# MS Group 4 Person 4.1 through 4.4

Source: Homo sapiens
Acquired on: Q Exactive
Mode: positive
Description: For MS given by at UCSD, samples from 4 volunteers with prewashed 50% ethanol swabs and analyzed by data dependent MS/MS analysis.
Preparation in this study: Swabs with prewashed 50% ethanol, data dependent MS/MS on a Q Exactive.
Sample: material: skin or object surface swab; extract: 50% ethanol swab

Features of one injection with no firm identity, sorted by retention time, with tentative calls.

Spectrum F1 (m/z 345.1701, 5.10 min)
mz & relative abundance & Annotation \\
81.071 & 12 &  \\
83.086 & 15 & C6H11+ \\
95.086 & 16 & C7H11+ \\
97.103 & 19 &  \\
109.103 & 9 &  \\
111.118 & 9 &  \\
123.119 & 12 &  \\
163.004 & 100 &  \\
245.230 & 10 &  \\
263.241 & 11 &  \\
Assignment: Best ion formula, uncertain: C20H25O5+.

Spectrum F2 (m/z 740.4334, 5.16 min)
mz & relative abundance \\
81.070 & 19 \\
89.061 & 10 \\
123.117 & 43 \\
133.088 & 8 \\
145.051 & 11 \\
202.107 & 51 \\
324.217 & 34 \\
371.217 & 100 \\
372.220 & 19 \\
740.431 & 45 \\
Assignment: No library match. No formula scored well. Small ions: 145.051 C7H5N4+, 81.070 C6H9+.

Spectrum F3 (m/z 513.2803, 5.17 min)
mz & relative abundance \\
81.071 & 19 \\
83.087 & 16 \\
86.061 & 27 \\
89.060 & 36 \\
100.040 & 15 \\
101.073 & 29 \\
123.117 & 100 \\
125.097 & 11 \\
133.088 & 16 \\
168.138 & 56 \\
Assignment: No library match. No formula scored well. Small ions: 125.097 C8H13O+, 89.060 C4H9O2+.

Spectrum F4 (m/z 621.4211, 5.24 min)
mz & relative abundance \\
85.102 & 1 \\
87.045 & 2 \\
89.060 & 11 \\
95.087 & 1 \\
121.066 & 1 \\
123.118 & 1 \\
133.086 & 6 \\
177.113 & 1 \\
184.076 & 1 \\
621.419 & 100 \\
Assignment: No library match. No formula scored well. Small ions: 133.086 C6H13O3+, 89.060 C4H9O2+.

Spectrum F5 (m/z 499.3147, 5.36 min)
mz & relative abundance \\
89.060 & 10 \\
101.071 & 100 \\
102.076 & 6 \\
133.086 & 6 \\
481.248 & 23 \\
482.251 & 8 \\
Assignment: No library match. No formula scored well. Small ions: 133.086 C6H13O3+, 101.071 C4H9N2O+, 89.060 C4H9O2+.

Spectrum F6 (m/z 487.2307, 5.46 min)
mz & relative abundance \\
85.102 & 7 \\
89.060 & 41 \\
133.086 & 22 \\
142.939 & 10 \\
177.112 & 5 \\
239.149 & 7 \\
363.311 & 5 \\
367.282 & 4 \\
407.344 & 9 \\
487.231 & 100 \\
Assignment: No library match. No formula scored well. Small ions: 133.086 C6H13O3+, 89.060 C4H9O2+, 85.102 C6H13+.

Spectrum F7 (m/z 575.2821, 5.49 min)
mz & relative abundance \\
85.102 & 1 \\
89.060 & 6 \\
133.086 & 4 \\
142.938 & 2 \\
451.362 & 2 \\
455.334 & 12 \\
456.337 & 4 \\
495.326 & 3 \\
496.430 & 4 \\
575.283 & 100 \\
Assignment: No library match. No formula scored well. Mass differences fit SO3 to 495.326. Small ions: 133.086 C6H13O3+, 89.060 C4H9O2+, 85.102 C6H13+.

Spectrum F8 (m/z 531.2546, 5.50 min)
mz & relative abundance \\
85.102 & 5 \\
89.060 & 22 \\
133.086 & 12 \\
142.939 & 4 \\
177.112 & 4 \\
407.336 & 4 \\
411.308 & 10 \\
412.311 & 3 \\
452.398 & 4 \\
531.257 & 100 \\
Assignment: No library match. No formula scored well. Small ions: 133.086 C6H13O3+, 89.060 C4H9O2+, 85.102 C6H13+.

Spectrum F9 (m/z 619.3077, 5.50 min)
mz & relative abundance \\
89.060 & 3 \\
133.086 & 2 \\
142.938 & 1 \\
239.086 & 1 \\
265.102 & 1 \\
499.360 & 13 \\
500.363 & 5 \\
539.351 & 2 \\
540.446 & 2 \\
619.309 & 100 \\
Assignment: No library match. No formula scored well. Mass differences fit SO3 to 539.351. Small ions: 133.086 C6H13O3+, 89.060 C4H9O2+.

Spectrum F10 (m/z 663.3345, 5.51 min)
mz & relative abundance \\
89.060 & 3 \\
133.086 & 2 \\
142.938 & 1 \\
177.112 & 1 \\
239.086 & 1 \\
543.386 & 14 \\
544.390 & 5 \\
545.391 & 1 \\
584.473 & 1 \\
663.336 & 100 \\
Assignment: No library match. No formula scored well. Small ions: 133.086 C6H13O3+, 89.060 C4H9O2+.

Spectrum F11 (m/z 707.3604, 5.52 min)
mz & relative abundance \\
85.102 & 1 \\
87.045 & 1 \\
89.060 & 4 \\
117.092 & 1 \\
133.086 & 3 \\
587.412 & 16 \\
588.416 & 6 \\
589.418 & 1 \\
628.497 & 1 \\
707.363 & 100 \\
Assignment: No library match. No formula scored well. Small ions: 133.086 C6H13O3+, 89.060 C4H9O2+.

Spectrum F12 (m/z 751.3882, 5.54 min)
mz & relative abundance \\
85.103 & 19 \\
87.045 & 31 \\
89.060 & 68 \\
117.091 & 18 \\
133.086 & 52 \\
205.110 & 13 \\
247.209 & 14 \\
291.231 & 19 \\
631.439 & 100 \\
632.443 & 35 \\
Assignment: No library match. No formula scored well. Small ions: 133.086 C6H13O3+, 117.091 C6H13O2+, 89.060 C4H9O2+, 87.045 C4H7O2+.

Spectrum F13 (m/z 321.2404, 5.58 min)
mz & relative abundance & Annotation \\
81.070 & 17 & C6H9+ \\
83.086 & 14 & C6H11+ \\
95.086 & 25 & C7H11+ \\
97.102 & 16 & C7H13+ \\
109.101 & 23 & C8H13+ \\
245.226 & 15 &  \\
263.237 & 19 & C18H31O+ \\
281.246 & 13 &  \\
305.246 & 24 &  \\
321.241 & 100 & C18H34NaO3+ precursor \\
Assignment: Ion C18H34NaO3+, likely [M+Na]+ of C18H34O3; structure open.
Possible structures for C18H34O3 [M+Na]+ (probability): FA 18:1+1O, CCCCCCCCC1OC1CCCCCCCC(=O)O, p=0.10; not listed, p=0.90

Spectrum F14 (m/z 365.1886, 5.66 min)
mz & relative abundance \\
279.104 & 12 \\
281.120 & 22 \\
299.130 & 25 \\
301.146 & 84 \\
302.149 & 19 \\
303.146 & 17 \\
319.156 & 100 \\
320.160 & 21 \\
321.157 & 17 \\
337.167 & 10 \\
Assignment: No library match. No formula scored well.

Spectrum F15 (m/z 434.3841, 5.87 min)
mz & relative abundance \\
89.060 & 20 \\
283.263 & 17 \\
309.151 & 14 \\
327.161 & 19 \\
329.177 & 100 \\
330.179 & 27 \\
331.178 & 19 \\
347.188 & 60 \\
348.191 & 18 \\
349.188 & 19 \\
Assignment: Best ion formula, uncertain: C24H52NO5+. This scan alone may not settle the call. Much of the strong signal is not assigned to this ion.
